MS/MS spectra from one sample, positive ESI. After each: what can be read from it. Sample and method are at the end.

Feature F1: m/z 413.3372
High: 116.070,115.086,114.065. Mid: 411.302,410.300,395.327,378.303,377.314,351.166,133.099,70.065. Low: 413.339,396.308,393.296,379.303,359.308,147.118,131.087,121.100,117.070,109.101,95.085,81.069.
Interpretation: C23H45N2O4+; most likely C23H44N2O4 as [M+H]+. No structure assigned. tR 5.7 min.

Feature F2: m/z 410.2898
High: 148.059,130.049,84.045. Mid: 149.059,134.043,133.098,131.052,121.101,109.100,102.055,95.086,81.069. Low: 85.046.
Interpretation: C23H40NO5+; most likely C23H39NO5 as [M+H]+. No structure assigned. Class: Carboxylic acids and derivatives. Estimated probability 0.97. tR 6.4 min.
Annotated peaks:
149.059 C9H9O2+
148.059 C5H10NO4+
134.043 C4H8NO4+
130.049 C5H8NO3+
121.101 C9H13+
109.100 C8H13+
102.055 C4H8NO2+
95.086 C7H11+
84.045 C4H6NO+
81.069 C6H9+

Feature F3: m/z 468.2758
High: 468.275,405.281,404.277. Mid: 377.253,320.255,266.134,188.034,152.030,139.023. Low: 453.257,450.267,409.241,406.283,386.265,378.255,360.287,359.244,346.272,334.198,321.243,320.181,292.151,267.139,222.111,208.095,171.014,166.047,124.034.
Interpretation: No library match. Tentative formulas, best first: C21H42NO10+ 0.49. tR 6.2 min.

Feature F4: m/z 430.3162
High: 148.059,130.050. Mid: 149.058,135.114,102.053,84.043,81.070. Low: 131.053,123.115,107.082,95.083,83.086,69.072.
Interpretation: Tentatively 2-(12-hydroxyoctadecanoylamino)pentanedioic acid, CCCCCCC(O)CCCCCCCCCCC(=O)NC(CCC(=O)O)C(=O)O or a related isomer (C23H43NO6, [M+H]+). Class: Carboxylic acids and derivatives. Estimated probability 0.53. tR 6.8 min.
Possible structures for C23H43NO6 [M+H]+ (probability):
2-(12-hydroxyoctadecanoylamino)pentanedioic acid, CCCCCCC(O)CCCCCCCCCCC(=O)NC(CCC(=O)O)C(=O)O (33%)
3-hydroxyoctadecanoyl glutamic acid, CCCCCCCCCCCCCCCC(O)CC(=O)NC(CCC(=O)O)C(=O)O (in silico) (6%)
not listed (61%)
Annotated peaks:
149.058 C9H9O2+
148.059 C5H10NO4+
130.050 C5H8NO3+
84.043 C4H6NO+
81.070 C6H9+

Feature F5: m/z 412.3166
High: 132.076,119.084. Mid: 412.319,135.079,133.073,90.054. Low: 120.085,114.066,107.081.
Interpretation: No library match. Tentative formulas, best first: C22H42N3O4+ 0.49. Low-mass fragments fit 90.054 C3H8NO2+. tR 6.3 min.

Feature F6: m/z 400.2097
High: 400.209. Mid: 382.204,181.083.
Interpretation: C21H31NNaO5+; most likely C21H31NO5 as [M+Na]+. No structure assigned. Class: Benzodioxoles. This ion alone may not settle the call. Estimated probability 0.88. tR 5.4 min.

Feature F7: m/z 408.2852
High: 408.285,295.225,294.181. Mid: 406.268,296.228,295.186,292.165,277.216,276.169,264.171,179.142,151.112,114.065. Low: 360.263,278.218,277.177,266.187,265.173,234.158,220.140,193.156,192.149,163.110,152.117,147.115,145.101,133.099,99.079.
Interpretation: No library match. Tentative formulas, best first: C22H38N3O4+ 0.72. If right, neutral C22H37N3O4, [M+H]+. Under C22H38N3O4+: assigned ions: 295.225 C18H31O3+, 277.216 C18H29O2+, 276.169 C15H22N3O2+, 179.142 C12H19O+, 163.110 C11H15O+, 151.112 C10H15O+, 114.065 C4H8N3O+. tR 5.2 min.

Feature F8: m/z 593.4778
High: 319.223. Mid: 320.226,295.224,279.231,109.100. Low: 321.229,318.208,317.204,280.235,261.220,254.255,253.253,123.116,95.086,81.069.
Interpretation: Tentative composition C36H65O6+. Estimated probability 0.90. tR 7.0 min.
Annotated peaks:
319.223 C20H31O3+
295.224 C18H31O3+
279.231 C18H31O2+
123.116 C9H15+
109.100 C8H13+

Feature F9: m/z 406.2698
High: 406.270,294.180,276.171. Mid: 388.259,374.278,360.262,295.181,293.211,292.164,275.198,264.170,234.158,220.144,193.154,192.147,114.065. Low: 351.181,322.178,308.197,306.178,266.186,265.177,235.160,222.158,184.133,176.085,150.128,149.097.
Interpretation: Tentative composition C22H36N3O4+. Estimated probability 0.87. tR 5.2 min.
Annotated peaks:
406.270 C22H36N3O4+ precursor
388.259 C22H34N3O3+ (loss of H2O)
360.262 C21H34N3O2+ (loss of CH2O2)
294.180 C15H24N3O3+
292.164 C15H22N3O3+
275.198 C18H27O2+
264.170 C14H22N3O2+
234.158 C13H20N3O+
220.144 C12H18N3O+
193.154 C8H21N2O3+
192.147 C11H18N3+
114.065 C4H8N3O+

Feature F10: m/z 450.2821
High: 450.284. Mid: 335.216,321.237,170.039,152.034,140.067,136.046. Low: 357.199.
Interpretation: Tentative composition C23H41NNaO6+. Estimated probability 0.50. tR 6.5 min.
Annotated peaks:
450.284 C23H41NNaO6+ precursor
335.216 C18H32NaO4+
321.237 C18H34NaO3+
152.034 C7H6NO3+
140.067 C5H11NNaO2+

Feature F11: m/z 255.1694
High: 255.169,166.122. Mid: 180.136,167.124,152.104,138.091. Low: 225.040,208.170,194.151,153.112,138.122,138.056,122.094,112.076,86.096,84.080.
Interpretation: Tentative composition C13H23N2O3+. Estimated probability 0.70. tR 5.5 min.
Annotated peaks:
255.169 C13H23N2O3+ precursor
180.136 C11H18NO+ (loss of C2H5NO2)
166.122 C10H16NO+ (loss of C3H7NO2)
138.091 C8H12NO+
112.076 C6H10NO+
86.096 C5H12N+

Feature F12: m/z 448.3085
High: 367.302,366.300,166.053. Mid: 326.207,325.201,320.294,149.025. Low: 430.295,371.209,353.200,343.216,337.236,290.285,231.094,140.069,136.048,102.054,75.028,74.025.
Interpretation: C23H46NO5S+; most likely C23H45NO5S as [M+H]+. No structure assigned. Class: Carboxylic acids and derivatives. Estimated probability 0.78. tR 6.6 min.
Possible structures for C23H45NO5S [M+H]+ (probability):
CCCCCCC(O)CCCCCCCCCCC(=O)NC(CCS(C)=O)C(=O)O (in silico) (19%)
CCCCCCCCCCCCCCCC(O)CC(=O)NC(CCS(C)=O)C(=O)O (in silico) (3%)
not listed (78%)
Annotated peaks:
366.300 C22H40NO3+ (loss of CH6O2S)
325.201 C15H33O5S+
320.294 C21H38NO+
166.053 C5H12NO3S+
149.025 C5H9O3S+

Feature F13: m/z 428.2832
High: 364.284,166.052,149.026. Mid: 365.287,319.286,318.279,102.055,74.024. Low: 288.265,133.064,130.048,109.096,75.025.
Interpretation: C23H42NO4S+; most likely C23H41NO4S as [M+H]+. No structure assigned. tR 6.2 min.

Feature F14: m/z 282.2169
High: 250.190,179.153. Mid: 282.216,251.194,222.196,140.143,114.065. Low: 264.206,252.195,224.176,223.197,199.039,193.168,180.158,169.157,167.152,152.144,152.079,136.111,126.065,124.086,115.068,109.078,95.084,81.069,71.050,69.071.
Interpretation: C15H28N3O2+; most likely C15H27N3O2 as [M+H]+. No structure assigned. Estimated probability 0.82. tR 5.3 min.
Annotated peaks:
282.216 C15H28N3O2+ precursor
250.190 C14H24N3O+ (loss of CH4O)
222.196 C13H24N3+ (loss of C2H4O2)
179.153 C11H19N2+
140.143 C9H18N+
114.065 C4H8N3O+
95.084 C7H11+

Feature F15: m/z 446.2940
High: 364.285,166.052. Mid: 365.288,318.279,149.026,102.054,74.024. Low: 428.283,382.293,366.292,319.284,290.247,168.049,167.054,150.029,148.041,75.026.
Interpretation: Tentative composition C23H44NO5S+. This ion alone may not settle the call. Estimated probability 0.51. tR 6.2 min.
Annotated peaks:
166.052 C5H12NO3S+
149.026 C5H9O3S+
102.054 C4H8NO2+
74.024 C2H4NO2+

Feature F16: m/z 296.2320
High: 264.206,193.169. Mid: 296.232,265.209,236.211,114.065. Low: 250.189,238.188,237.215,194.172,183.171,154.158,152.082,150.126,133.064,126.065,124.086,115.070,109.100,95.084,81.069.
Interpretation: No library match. Tentative formulas, best first: C16H30N3O2+ 0.25. Mass differences fit CH4O to 264.206. tR 5.7 min.

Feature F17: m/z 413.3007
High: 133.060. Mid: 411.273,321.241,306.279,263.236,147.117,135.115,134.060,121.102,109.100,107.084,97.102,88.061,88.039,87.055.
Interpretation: C22H41N2O5+; most likely C22H40N2O5 as [M+H]+. No structure assigned. Estimated probability 0.73. tR 6.2 min.
Annotated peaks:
321.241 C20H33O3+ (loss of C2H8N2O2)
306.279 C20H36NO+
263.236 C18H31O+
147.117 C11H15+
135.115 C10H15+
134.060 C8H8NO+
133.060 C4H9N2O3+
121.102 C9H13+
109.100 C8H13+
107.084 C8H11+
88.039 C3H6NO2+
87.055 C3H7N2O+

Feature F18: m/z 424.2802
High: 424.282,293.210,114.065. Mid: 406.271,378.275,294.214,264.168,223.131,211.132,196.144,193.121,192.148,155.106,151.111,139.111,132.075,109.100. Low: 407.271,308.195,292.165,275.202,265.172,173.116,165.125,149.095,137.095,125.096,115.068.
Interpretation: Tentative composition C22H38N3O5+. This ion alone may not settle the call. Estimated probability 0.73. tR 5.1 min.
Annotated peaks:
424.282 C22H38N3O5+ precursor
406.271 C22H36N3O4+ (loss of H2O)
378.275 C21H36N3O3+ (loss of CH2O2)
308.195 C16H26N3O3+
293.210 C18H29O3+
264.168 C14H22N3O2+
223.131 C13H19O3+
211.132 C12H19O3+
196.144 C10H18N3O+
193.121 C12H17O2+
192.148 C11H18N3+
173.116 C9H17O3+
155.106 C9H15O2+
151.111 C10H15O+
139.111 C9H15O+
132.075 C4H10N3O2+
125.096 C8H13O+
114.065 C4H8N3O+
109.100 C8H13+

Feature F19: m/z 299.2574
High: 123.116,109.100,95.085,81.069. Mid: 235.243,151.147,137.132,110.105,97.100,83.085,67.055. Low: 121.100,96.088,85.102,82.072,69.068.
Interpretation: A weak lead: MG 15:0, C18H36O4, [M+H-H2O]+. Estimated probability 0.60. tR 7.0 min.
Annotated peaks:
151.147 C11H19+
137.132 C10H17+
123.116 C9H15+
121.100 C9H13+
109.100 C8H13+
97.100 C7H13+
95.085 C7H11+
85.102 C6H13+
83.085 C6H11+
81.069 C6H9+
69.068 C5H9+
67.055 C5H7+

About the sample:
Source given for the study: food metagenome
MS platform: maXis
Method: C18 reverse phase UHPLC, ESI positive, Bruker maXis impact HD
Setting: solid material, frozen
Material: Salami_soft_cooked
Extract: ethanol-water (19:1)
Project: GFOP - Food - Beverage - Data set 1
Keywords: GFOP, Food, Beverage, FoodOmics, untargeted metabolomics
